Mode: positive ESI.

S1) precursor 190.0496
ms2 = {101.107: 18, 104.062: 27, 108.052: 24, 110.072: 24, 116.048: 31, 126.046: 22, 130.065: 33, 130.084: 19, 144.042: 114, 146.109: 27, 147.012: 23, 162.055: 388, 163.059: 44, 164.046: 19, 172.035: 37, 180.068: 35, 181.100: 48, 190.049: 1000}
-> Tentatively Kynurenic acid, O=C(O)c1cc(=O)c2ccccc2[nH]1 (C10H7NO3, [M+H]+). Likely class: Quinolines and derivatives. A better scan would help confirm this. (p = 0.60). Observed at 1.1 min.
Ranked candidates for C10H7NO3 [M+H]+: Kynurenic acid, O=C(O)c1cc(=O)c2ccccc2[nH]1, p=0.60; 8-hydroxy-2-quinolinecarboxylic acid, O=C(O)c1ccc2cccc(O)c2n1, p=0.05; other, p=0.35
Peak formulas, by exact mass: 162.055: C9H8NO2+ (loss of CO); 190.049: precursor

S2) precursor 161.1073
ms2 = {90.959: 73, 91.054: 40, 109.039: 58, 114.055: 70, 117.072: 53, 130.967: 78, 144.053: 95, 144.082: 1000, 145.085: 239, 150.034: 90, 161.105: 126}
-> Ion formula C10H13N2+; adduct and structure open. A better scan would help confirm this. Observed at 1.2 min.

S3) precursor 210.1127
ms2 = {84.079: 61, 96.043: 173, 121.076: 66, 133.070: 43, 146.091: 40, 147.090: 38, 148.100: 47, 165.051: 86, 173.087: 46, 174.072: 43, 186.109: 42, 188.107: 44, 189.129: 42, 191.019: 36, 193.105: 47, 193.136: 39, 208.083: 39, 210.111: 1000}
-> Tentative composition C11H16NO3+. A better scan would help confirm this. Observed at 1.2 min.

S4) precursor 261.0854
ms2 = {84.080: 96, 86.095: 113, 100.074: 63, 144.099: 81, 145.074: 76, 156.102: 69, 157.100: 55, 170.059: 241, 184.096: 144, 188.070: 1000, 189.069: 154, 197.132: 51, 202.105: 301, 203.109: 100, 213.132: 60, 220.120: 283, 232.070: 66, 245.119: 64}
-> Tentative composition C13H13N2O4+. A better scan would help confirm this. (p = 0.66). Observed at 1.2 min.
Ranked candidates for C13H12N2O4 [M+H]+: O=C(O)C1Cc2c([nH]c3ccccc23)C(C(=O)O)N1, p=0.41; other, p=0.59
Peak formulas, by exact mass: 170.059: C11H8NO+ (loss of C2H5NO3); 188.070: C11H10NO2+ (loss of C2H3NO2)

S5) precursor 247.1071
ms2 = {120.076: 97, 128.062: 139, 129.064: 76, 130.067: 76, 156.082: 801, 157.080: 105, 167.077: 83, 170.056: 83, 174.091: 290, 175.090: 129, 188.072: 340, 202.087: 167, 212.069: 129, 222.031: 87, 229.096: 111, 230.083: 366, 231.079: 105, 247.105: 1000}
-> Mass differences fit H2O to 229.096, H2O + NH3 to 212.069. Formula: undetermined. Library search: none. Observed at 1.3 min.

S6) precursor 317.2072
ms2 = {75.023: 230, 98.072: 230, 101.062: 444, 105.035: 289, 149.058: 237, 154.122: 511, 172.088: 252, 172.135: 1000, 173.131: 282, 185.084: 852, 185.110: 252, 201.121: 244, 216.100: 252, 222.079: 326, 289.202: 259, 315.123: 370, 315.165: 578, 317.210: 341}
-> Low-mass fragments fit 154.122 C9H16NO+. Formula: undetermined. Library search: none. Observed at 1.3 min.

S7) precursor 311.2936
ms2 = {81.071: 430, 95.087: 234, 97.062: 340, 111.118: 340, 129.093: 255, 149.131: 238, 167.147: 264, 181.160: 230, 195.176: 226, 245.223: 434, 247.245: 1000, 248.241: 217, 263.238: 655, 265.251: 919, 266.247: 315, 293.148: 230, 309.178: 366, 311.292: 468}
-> Ion formula C20H39O2+; adduct and structure open. Some main peaks are unassigned, so the spectrum may be mixed. Observed at 1.3 min.

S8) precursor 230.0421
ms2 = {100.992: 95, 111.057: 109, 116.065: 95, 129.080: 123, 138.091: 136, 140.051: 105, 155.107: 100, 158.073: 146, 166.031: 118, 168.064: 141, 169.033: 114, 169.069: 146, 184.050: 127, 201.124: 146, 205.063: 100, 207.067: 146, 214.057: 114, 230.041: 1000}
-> Ion formula C10H9NNaO4+; adduct and structure open. Another ion of the same compound would help confirm this. Some main peaks are unassigned, so the spectrum may be mixed. Observed at 1.4 min.

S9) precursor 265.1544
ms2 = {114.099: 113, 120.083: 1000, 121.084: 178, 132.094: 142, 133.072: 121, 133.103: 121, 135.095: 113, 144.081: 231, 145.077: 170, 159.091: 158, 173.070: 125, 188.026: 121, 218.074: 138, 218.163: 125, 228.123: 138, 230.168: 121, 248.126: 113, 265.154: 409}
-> Ion formula C14H21N2O3+; adduct and structure open. A better scan would help confirm this. Some main peaks are unassigned, so the spectrum may be mixed. Observed at 1.4 min.

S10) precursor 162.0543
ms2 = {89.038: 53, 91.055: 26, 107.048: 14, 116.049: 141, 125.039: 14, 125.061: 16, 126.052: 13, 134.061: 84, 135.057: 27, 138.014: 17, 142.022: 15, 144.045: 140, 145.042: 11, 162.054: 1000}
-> C9H8NO2+; most likely C9H7NO2 as [M+H]+. No structure assigned. Likely class: Quinolines and derivatives. A better scan would help confirm this. (p = 0.93). Observed at 1.5 min.
Ranked candidates for C9H7NO2 [M+H]+: 2,8-Quinolinediol, O=c1ccc2cccc(O)c2[nH]1, p=0.12; quinoline-2,6-diol, Oc1ccc2nc(O)ccc2c1, p=0.04; Quinoline-4,8-diol, Oc1ccnc2c(O)cccc12, p=0.04; other, p=0.80
Peak formulas, by exact mass: 89.038: C7H5+ (loss of C2H3NO2); 91.055: C7H7+ (loss of C2HNO2); 116.049: C8H6N+ (loss of CH2O2); 144.045: C9H6NO+ (loss of H2O); 162.054: precursor

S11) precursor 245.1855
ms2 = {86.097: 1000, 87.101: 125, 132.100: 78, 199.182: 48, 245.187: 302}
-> Ion formula C12H25N2O3+; adduct and structure open. Likely class: Carboxylic acids and derivatives. A better scan would help confirm this. (p = 0.97). Observed at 1.6 min.
Ranked candidates for C12H24N2O3 [M+H]+: Leucylleucine, CC(C)CC(N)C(=O)NC(CC(C)C)C(=O)O, p=0.09; H-Leu-Ile-OH, CCC(C)C(NC(=O)C(N)CC(C)C)C(=O)O, p=0.07; other, p=0.84
Peak formulas, by exact mass: 86.097: C5H12N+ (loss of C7H13NO3); 245.187: precursor

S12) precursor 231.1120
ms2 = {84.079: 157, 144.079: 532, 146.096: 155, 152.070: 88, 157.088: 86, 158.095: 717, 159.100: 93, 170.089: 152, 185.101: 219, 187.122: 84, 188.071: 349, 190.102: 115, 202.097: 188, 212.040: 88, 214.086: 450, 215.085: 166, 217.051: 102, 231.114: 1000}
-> Mass differences fit NH3 to 214.086, CO2 to 187.122. Low-mass fragments fit 158.095 C11H12N+, 152.070 C8H10NO2+, 146.096 C10H12N+. Formula: undetermined. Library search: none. Observed at 1.6 min.

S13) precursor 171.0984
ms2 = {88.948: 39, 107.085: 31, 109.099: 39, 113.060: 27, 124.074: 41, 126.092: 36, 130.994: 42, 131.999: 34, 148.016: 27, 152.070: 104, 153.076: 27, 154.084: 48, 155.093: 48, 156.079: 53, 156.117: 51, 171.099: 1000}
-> Tentative composition C7H16NaO3+. A better scan would help confirm this. Observed at 1.7 min.

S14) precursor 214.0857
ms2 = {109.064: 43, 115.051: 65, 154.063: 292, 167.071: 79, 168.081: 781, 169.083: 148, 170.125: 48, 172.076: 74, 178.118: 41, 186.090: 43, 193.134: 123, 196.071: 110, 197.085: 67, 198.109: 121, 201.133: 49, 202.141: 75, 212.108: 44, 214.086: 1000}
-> Ion formula C13H12NO2+; adduct and structure open. Observed at 1.7 min.

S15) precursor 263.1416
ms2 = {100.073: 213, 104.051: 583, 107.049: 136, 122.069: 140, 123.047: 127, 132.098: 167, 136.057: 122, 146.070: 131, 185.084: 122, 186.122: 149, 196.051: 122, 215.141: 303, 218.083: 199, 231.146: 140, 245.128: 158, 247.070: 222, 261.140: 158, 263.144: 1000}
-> Mass differences fit C2H7N to 218.083. Low-mass fragments fit 107.049 C7H7O+. Formula: undetermined. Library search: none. Observed at 1.8 min.

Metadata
Organism: Homo sapiens
Instrument: maXis
Material: feces
Method: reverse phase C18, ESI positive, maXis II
Clinical group: liver cirrhosis
Extract: methanol-water (1:1)
Project: twin study
